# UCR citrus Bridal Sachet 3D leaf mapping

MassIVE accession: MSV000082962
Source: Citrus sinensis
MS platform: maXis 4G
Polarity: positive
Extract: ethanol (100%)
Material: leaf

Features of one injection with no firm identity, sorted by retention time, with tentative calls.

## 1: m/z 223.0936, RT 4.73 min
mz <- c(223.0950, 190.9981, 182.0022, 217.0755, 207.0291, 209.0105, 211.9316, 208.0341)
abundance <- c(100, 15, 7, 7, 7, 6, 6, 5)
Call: Likely siloxane background ion. A better scan would help confirm this.

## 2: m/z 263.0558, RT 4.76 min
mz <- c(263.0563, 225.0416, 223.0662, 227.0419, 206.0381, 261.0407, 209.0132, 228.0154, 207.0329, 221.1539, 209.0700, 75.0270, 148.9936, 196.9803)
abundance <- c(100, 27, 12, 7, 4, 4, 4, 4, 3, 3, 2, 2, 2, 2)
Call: Likely siloxane background ion. A better scan would help confirm this.

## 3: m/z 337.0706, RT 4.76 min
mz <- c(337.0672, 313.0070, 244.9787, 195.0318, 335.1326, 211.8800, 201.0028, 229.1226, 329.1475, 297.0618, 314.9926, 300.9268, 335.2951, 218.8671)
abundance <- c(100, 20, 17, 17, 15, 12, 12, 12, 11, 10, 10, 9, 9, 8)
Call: Composition C17H14NaO6+; not identified further. This ion alone may not settle the call.

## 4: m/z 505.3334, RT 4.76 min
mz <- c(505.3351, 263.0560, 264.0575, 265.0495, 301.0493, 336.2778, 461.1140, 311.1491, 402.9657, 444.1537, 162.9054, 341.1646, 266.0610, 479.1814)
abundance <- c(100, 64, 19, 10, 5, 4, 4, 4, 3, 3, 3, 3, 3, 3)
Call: Tentative composition C24H50NaO9+. This ion alone may not settle the call.

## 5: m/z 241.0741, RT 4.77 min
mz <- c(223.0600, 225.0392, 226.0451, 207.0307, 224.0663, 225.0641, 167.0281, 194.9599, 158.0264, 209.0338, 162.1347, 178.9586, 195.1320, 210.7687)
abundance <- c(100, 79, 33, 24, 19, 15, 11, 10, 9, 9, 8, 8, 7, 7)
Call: Likely siloxane background ion. A better scan would help confirm this.

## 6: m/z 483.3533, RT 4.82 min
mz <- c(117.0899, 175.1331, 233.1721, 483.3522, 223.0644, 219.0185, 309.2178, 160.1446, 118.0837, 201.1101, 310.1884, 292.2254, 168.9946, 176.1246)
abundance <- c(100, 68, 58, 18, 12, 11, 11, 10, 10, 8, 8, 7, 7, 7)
ann <- c("C6H13O2+", "C9H19O3+", "C12H25O4+", "precursor", NA, NA, NA, NA, NA, "C10H17O4+", NA, NA, NA, NA)
Call: Likely PPG (8), CC(O)COC(C)COC(C)COC(C)COC(C)COC(C)COC(C)COC(C)CO (C24H50O9, [M+H]+).
Possible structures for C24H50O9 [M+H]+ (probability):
  PPG (8), CC(O)COC(C)COC(C)COC(C)COC(C)COC(C)COC(C)COC(C)CO (0.82)
  CC(O)COC(C)COC(C)COC(C)COCC(C)OCC(C)OCC(C)OCC(C)O (0.03)
  not listed (0.15)

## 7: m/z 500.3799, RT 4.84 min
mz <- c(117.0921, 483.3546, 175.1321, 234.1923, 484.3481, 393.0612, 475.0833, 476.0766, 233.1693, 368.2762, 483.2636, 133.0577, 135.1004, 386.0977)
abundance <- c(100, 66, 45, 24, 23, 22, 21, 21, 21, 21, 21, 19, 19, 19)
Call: Tentative composition C24H54NO9+.

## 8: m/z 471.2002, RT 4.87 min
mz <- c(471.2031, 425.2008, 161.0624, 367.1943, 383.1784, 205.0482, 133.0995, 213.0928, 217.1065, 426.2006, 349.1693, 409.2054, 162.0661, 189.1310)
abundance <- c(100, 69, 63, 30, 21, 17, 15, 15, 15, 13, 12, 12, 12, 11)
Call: Composition C26H31O8+; not identified further.

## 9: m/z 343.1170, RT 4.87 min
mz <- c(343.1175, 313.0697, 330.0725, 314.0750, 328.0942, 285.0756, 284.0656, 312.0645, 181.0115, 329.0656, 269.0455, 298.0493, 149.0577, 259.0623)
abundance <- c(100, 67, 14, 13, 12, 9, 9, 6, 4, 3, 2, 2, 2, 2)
ann <- c("precursor", "C17H13O6+ (C2H6 lost)", NA, NA, NA, "C16H13O5+ (C3H6O lost)", NA, NA, "C8H5O5+ (C11H14O lost)", NA, NA, NA, NA, NA)
Call: [M+H]+ of C19H18O6; probably 6-Demethoxytangeretin, COc1ccc(-c2cc(=O)c3c(OC)cc(OC)c(OC)c3o2)cc1 or a near isomer.
Possible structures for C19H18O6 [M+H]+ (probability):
  6-Demethoxytangeretin, COc1ccc(-c2cc(=O)c3c(OC)cc(OC)c(OC)c3o2)cc1 (0.23)
  Scutellarein tetramethyl ether, COc1ccc(-c2cc(=O)c3c(OC)c(OC)c(OC)cc3o2)cc1 (0.11)
  COc1ccc(-c2coc3c(OC)c(OC)cc(OC)c3c2=O)cc1 (0.04)
  not listed (0.62)

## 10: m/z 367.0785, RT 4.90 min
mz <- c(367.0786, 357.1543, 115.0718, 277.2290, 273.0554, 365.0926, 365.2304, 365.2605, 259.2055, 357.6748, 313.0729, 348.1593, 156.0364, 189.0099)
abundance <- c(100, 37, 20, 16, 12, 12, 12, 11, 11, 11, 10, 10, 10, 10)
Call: Tentative composition C18H16NaO7+. A better scan would help confirm this. Some main peaks are unassigned, so the spectrum may be mixed.

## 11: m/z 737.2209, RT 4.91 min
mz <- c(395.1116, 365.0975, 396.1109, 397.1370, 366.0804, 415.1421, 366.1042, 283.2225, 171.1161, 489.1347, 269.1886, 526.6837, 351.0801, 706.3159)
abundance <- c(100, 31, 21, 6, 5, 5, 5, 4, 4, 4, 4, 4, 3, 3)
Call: Tentative composition C32H42NaO18+. A better scan would help confirm this.

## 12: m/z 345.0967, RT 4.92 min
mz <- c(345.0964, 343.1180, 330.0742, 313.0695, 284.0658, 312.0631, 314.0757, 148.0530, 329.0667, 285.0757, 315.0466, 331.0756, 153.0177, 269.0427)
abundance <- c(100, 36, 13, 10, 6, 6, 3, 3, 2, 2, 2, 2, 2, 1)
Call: Composition C18H17O7+; not identified further.

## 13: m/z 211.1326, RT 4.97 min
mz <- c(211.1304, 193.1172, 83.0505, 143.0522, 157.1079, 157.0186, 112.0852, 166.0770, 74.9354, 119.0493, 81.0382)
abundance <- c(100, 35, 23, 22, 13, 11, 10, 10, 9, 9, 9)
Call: Tentative composition C12H19O3+. A better scan would help confirm this.

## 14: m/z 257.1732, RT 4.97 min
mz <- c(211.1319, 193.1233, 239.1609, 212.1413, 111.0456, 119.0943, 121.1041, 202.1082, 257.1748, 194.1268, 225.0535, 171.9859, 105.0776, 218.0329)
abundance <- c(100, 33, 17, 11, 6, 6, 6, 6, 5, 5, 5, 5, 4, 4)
ann <- c("C12H19O3+ (C2H6O lost)", "C12H17O2+ (C2H8O2 lost)", NA, NA, NA, NA, NA, NA, "precursor", NA, NA, NA, NA, NA)
Call: Tentative composition C14H25O4+. A better scan would help confirm this.

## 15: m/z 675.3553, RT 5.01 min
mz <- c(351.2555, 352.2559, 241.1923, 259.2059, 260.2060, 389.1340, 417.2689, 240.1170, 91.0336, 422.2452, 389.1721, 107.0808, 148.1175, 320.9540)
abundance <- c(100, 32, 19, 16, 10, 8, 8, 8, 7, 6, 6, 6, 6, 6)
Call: Tentative composition C33H55O14+. A better scan would help confirm this.
